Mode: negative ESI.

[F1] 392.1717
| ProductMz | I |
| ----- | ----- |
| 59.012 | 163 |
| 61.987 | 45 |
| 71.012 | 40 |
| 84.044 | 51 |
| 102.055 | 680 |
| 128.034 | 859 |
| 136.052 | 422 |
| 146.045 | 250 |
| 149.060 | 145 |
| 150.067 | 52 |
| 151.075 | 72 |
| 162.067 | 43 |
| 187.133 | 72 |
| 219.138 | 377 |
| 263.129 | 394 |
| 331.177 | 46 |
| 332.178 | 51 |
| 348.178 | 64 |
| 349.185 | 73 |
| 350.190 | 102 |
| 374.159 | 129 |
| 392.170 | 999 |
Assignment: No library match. No confident formula. Mass differences fit C5H7NO3 to 263.129. By mass alone: 162.067 C8H8N3O-. Energy setting: 27.5.

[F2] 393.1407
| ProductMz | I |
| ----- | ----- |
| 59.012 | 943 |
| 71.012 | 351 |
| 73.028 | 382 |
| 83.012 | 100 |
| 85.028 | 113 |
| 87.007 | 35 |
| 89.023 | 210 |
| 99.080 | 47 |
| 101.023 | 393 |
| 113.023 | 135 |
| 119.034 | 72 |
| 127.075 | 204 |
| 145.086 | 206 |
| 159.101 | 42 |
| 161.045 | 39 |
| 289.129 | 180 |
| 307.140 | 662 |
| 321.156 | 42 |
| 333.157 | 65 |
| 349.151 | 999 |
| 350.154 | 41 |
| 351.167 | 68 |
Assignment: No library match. No confident formula. Mass differences fit CO2 to 349.151, C3H2O3 to 307.140. Energy setting: 27.5.

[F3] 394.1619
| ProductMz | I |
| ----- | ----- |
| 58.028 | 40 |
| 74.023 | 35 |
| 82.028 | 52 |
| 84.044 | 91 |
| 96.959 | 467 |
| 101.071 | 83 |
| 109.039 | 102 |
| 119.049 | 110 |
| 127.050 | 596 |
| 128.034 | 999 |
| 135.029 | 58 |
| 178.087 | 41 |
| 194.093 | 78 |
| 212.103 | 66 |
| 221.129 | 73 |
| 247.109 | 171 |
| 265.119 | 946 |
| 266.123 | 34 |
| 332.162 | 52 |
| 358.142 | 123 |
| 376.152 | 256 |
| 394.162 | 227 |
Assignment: Composition C18H24N3O7-; not identified further. Energy setting: 27.5.

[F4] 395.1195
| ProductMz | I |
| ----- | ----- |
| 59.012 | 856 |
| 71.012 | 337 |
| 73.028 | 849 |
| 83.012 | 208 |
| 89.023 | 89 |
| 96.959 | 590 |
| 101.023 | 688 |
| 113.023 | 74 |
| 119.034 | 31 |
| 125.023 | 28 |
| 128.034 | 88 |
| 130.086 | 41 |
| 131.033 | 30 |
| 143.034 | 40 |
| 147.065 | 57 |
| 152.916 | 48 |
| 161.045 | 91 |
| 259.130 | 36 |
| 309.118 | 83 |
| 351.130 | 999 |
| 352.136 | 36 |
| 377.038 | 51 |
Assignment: Composition C15H23O12-; not identified further. Energy setting: 27.5.

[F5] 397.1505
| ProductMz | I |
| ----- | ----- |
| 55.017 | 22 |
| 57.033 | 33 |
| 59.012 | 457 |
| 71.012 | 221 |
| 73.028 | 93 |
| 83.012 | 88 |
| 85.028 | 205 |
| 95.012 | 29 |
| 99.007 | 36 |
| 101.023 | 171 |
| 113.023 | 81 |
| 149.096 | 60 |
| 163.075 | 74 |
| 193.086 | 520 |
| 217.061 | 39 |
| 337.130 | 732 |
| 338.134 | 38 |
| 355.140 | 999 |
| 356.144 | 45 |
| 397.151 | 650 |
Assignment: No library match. No confident formula. Mass differences fit C2H2O to 355.140, C2H4O2 to 337.130. Energy setting: 27.5.

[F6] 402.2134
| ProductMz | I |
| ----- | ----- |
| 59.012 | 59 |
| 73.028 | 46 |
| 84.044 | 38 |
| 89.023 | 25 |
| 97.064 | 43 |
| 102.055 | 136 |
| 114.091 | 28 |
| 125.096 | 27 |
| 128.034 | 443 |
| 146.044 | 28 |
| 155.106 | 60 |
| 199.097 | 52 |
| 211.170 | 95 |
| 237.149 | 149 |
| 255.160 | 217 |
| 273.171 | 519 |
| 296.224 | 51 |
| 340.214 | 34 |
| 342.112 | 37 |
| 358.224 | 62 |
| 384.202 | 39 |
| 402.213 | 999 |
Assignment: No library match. No confident formula. Mass differences fit CO2 to 358.224, C5H7NO3 to 273.171. Energy setting: 27.5.

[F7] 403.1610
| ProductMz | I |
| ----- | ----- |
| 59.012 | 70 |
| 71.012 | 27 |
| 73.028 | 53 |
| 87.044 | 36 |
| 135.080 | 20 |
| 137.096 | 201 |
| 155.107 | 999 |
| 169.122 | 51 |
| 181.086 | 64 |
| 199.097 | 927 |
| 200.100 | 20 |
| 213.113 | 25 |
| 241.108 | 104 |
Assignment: Ion C18H27O10-, likely [M-H]- of C18H28O10; structure open. Energy setting: 27.5.

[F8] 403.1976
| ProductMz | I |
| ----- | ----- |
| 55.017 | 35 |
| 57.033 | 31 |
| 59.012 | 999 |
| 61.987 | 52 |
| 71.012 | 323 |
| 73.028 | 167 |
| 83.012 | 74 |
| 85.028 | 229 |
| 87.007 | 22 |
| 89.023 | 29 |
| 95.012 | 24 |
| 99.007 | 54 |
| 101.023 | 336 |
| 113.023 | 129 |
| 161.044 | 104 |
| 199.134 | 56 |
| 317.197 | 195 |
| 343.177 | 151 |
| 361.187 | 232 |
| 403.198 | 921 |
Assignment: Best ion formula, uncertain: C19H31O9-. This spectrum alone may not be enough to confirm it. Energy setting: 27.5.

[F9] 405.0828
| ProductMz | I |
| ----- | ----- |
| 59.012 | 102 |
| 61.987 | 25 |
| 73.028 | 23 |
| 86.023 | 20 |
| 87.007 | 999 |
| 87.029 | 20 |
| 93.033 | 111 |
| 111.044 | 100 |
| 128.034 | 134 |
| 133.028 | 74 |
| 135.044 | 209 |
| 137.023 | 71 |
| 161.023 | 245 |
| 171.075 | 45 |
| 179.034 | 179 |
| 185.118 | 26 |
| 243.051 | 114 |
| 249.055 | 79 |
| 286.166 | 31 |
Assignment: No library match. No confident formula. Energy setting: 27.5.

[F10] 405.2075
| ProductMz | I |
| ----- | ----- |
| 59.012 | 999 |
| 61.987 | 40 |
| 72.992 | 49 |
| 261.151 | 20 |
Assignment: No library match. No confident formula. Energy setting: 27.5.

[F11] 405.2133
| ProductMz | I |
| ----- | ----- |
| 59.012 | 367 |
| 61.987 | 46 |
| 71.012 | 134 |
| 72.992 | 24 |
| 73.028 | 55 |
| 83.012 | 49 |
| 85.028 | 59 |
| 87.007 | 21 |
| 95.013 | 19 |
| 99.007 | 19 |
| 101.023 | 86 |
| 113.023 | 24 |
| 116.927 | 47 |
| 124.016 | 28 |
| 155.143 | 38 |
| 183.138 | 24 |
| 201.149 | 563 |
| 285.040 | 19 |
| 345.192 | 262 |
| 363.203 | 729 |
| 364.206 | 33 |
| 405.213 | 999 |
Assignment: Best ion formula, uncertain: C19H33O9-. Energy setting: 27.5.
Peak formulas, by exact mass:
  201.149 = C11H21O3-
  345.192 = C17H29O7-
  363.203 = C17H31O8-
  405.213 = C19H33O9- (precursor)

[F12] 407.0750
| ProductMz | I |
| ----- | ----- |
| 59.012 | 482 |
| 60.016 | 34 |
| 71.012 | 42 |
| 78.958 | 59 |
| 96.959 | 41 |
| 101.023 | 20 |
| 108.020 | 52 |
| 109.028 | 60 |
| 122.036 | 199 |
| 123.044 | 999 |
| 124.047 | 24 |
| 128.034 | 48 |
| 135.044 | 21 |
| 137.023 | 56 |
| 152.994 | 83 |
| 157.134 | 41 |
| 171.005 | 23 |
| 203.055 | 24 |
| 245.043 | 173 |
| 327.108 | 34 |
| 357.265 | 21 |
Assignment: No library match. No confident formula. By mass alone: 122.036 C5H4N3O-, 108.020 C4H2N3O-. Energy setting: 27.5.

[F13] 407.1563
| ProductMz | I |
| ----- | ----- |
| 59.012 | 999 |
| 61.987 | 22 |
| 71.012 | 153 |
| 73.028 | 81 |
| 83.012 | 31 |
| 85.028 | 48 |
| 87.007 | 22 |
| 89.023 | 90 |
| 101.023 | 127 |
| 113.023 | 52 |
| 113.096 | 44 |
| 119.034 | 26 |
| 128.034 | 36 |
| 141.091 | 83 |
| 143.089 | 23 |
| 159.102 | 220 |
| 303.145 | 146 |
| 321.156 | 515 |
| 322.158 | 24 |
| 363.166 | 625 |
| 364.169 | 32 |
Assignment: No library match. No confident formula. Mass differences fit CO2 to 363.166, C3H2O3 to 321.156. Energy setting: 27.5.

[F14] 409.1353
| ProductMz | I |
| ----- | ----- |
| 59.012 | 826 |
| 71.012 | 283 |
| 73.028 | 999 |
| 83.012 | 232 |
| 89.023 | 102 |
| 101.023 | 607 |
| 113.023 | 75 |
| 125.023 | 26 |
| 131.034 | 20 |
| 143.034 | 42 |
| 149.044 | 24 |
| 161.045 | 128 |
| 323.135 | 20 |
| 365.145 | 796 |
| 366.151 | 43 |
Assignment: Likely metal adduct ion. Energy setting: 27.5.

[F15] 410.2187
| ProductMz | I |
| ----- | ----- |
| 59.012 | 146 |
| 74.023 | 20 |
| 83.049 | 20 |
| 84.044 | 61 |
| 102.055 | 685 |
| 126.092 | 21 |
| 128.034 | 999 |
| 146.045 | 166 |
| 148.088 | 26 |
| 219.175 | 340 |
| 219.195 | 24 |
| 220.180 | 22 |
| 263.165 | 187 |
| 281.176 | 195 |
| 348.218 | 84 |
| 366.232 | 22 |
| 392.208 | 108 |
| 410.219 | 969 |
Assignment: Best ion formula, uncertain: C21H32NO7-. Energy setting: 27.5.

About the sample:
Source given for the study: Physcomitrium patens
Acquired on: Q Exactive
Dataset: Reference metabolome of Physcomitrium patens, several tissues, redundant spectra removed
